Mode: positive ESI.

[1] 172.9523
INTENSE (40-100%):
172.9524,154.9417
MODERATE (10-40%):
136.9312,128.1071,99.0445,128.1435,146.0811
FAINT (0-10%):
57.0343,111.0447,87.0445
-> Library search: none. No confident formula. Neutral losses: H2O to 154.9417. RT 425 s.

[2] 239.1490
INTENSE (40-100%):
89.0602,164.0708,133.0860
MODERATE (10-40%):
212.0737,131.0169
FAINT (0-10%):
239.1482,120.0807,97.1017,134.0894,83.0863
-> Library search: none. No confident formula. Fragments with one fitting formula: 133.0860 C6H13O3+, 120.0807 C8H10N+, 89.0602 C4H9O2+. Often a marker: 133.0860 (polyethylene glycol unit), 89.0602 (polyethylene glycol unit); isomers are possible. RT 419 s.

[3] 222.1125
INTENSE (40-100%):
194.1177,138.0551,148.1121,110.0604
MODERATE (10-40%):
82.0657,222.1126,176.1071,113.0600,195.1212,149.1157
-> Ion C12H16NO3+, likely [M+H]+ of C12H15NO3; structure open. Confidence 0.82. RT 430 s.

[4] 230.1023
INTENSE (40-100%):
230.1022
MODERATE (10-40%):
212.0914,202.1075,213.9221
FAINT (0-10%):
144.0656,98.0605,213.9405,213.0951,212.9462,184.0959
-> Ion C10H16NO5+, likely [M+H]+ of C10H15NO5; structure open. Confidence 0.75. RT 427 s.

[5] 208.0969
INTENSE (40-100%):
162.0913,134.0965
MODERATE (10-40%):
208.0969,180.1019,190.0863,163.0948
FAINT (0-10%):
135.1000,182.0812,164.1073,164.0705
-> Ion C11H14NO3+, likely [M+H]+ of C11H13NO3; structure open. Confidence 0.77. RT 429 s.

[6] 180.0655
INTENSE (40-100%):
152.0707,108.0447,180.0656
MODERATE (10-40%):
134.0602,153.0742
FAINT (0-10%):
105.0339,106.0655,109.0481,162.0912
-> Fragment formulas: 152.0707 C8H10NO2+, 108.0447 C6H6NO+. Ion C9H10NO3+, likely [M+H]+ of C9H9NO3; structure open. Confidence 0.90. RT 428 s.

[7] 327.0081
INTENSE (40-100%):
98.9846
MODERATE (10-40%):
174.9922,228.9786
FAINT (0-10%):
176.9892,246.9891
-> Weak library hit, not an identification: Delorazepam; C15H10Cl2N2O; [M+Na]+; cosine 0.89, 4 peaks. No confident formula. RT 421 s.

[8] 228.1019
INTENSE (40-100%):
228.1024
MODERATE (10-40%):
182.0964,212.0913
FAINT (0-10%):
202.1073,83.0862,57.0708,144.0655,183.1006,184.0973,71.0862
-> Fragment formulas: 182.0964 C13H12N+, 57.0708 C4H9+. Ion C14H14NO2+, likely [M+H]+ of C14H13NO2; structure open. RT 421 s.

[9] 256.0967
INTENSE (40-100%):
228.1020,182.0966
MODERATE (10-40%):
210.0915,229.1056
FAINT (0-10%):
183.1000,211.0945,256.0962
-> Fragment formulas: 228.1020 C14H14NO2+, 210.0915 C14H12NO+, 182.0966 C13H12N+. Best ion formula, uncertain: C15H14NO3+. Confidence 0.77. RT 429 s.

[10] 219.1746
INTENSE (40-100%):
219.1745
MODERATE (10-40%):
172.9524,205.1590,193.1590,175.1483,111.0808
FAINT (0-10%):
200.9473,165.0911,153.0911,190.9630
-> Ion formula C15H23O+; adduct and structure open. Confidence 0.92. RT 416 s.

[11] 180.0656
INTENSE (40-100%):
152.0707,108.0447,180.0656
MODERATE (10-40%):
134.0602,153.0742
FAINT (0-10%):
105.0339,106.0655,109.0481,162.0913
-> Ion C9H10NO3+, likely [M+H]+ of C9H9NO3; structure open. Confidence 0.90. RT 422 s.

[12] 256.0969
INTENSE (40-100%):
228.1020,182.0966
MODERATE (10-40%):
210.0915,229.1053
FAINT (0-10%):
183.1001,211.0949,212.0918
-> Assigned ions: 228.1020 C14H14NO2+, 210.0915 C14H12NO+, 182.0966 C13H12N+. Best ion formula, uncertain: C15H14NO3+. Confidence 0.77. RT 418 s.

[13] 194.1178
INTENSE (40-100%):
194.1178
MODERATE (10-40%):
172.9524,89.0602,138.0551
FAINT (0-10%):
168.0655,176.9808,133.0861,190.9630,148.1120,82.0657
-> Ion C11H16NO2+, likely [M+H]+ of C11H15NO2; structure open. RT 419 s.

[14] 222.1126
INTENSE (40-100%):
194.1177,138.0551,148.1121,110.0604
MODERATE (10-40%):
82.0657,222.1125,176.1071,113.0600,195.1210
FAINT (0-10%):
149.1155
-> Fragment formulas: 194.1177 C11H16NO2+, 138.0551 C7H8NO2+. Ion C12H16NO3+, likely [M+H]+ of C12H15NO3; structure open. Confidence 0.82. RT 419 s.

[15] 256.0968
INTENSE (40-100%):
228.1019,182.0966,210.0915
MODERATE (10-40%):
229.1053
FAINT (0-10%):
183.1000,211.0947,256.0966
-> Fragment formulas: 228.1019 C14H14NO2+, 210.0915 C14H12NO+, 182.0966 C13H12N+. Best ion formula, uncertain: C15H14NO3+. Confidence 0.77. RT 423 s.

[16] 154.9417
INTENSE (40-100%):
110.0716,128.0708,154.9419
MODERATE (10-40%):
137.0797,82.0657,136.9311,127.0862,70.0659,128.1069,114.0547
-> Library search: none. No confident formula. Neutral losses: H2O to 136.9311. RT 428 s.

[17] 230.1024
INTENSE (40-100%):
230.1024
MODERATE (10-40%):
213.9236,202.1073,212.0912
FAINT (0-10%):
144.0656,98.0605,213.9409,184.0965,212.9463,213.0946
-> Ion C10H16NO5+, likely [M+H]+ of C10H15NO5; structure open. Confidence 0.75. RT 416 s.

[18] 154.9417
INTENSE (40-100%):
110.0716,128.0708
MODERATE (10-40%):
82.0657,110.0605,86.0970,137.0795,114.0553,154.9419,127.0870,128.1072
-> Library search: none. No confident formula. RT 422 s.

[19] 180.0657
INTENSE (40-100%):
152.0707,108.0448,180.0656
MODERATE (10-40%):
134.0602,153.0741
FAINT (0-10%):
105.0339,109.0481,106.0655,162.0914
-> Fragment formulas: 152.0707 C8H10NO2+, 108.0448 C6H6NO+. Ion C9H10NO3+, likely [M+H]+ of C9H9NO3; structure open. Confidence 0.90. RT 417 s.

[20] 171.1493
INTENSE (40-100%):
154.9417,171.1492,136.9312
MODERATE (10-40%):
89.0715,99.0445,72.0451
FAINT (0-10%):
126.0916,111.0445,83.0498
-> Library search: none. No confident formula. Fragments with one fitting formula: 126.0916 C7H12NO+, 89.0715 C3H9N2O+, 72.0451 C3H6NO+. RT 420 s.

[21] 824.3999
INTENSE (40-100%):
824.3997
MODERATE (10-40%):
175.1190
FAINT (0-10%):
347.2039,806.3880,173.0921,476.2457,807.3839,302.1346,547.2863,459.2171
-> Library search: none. No confident formula. Fragments with one fitting formula: 173.0921 C7H13N2O3+. RT 430 s.

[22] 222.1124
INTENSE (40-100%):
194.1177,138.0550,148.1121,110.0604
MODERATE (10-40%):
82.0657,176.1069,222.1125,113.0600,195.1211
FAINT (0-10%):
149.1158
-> Ion C12H16NO3+, likely [M+H]+ of C12H15NO3; structure open. Confidence 0.82. RT 424 s.

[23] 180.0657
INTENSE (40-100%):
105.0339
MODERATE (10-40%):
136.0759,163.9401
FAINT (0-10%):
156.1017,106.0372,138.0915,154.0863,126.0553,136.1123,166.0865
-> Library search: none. No confident formula. Fragments with one fitting formula: 136.0759 C8H10NO+, 126.0553 C6H8NO2+. RT 417 s.

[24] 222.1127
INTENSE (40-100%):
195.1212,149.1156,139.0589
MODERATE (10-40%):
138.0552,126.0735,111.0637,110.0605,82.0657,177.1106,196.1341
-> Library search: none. No confident formula. Fragments with one fitting formula: 138.0552 C7H8NO2+, 110.0605 C6H8NO+, 82.0657 C5H8N+. RT 417 s.

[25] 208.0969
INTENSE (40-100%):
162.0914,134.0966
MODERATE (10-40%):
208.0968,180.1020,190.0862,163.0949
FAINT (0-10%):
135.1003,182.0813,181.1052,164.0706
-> Ion C11H14NO3+, likely [M+H]+ of C11H13NO3; structure open. Confidence 0.77. RT 423 s.

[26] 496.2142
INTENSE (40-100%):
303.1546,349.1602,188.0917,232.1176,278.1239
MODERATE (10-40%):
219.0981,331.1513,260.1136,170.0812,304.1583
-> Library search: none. Ranked ion formulas (unconfirmed): C23H34N3O7S+ (91% of fragment height). Fragments with one fitting formula: 170.0812 C8H12NO3+. RT 424 s.

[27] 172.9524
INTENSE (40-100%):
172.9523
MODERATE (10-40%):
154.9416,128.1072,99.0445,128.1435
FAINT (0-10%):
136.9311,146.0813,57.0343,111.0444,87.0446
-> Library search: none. No confident formula. Neutral losses: H2O to 154.9416, 2 H2O to 136.9311. RT 420 s.

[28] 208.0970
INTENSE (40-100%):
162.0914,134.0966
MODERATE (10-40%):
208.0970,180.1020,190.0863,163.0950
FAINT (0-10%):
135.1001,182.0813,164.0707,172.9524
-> Ion C11H14NO3+, likely [M+H]+ of C11H13NO3; structure open. Confidence 0.77. RT 418 s.

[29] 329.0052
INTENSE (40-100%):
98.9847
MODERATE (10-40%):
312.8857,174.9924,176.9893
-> Tentatively sultiame, NS(=O)(=O)c1ccc(N2CCCCS2(=O)=O)cc1 (C10H14N2O4S2, [M+K]+). A better scan would help confirm this. Confidence 0.55. RT 420 s.
Possible structures for C10H14N2O4S2 [M+K]+ (probability): sultiame, NS(=O)(=O)c1ccc(N2CCCCS2(=O)=O)cc1, p=0.55 | none of these, p=0.45

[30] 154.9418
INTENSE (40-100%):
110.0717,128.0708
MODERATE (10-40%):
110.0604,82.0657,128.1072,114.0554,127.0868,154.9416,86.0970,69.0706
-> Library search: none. No confident formula. RT 417 s.

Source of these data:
Species: Clostridium difficile
MS platform: UHPLC dionex 3000- qExactive Focus
Strain: 630Δerm
Material: peptidoglycan muropeptides from vegetative cells
Medium: sporulation medium
Genotype: csfV ΔpgdA double mutant
Time: 6 h exponential growth
Data set: 2020 LCMS CdifficilePGs deacetylation
Keywords: N-deacetylase, Lysozyme, peptidoglycan
